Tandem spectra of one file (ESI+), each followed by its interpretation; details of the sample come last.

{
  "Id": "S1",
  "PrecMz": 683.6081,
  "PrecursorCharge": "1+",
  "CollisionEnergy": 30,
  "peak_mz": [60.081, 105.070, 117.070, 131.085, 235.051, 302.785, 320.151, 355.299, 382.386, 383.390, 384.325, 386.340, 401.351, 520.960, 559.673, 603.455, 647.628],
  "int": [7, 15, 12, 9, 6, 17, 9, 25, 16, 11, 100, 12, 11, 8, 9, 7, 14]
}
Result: Ranked ion formulas (unconfirmed): C42H84O4P+ (38% of fragment height). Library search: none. Retention 16.6 min.

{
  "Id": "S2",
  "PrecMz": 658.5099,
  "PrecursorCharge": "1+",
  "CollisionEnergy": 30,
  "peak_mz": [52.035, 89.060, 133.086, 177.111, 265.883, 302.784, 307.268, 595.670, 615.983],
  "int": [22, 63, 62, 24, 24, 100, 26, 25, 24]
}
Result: Tentative composition C33H72NO11+. The call may need more than this one scan. Much of the strong signal is not assigned to this ion. Retention 16.6 min.

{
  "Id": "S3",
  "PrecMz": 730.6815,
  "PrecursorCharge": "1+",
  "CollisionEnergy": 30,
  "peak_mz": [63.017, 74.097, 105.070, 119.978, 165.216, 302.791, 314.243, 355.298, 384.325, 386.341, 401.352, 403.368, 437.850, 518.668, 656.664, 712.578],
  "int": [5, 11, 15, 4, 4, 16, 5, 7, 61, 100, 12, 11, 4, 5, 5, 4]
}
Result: No confident formula. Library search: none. Retention 16.6 min.

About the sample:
Acquired on: Thermo Q Exactive HF-X Orbitrap
Sample: method: data-dependent MS2, positive mode; run type: pooled QC; material: Hep3B Cells; chromatography: Reversed phase; Thermo Accucore C30 (150 x 2.1mm,2.6um)
Title: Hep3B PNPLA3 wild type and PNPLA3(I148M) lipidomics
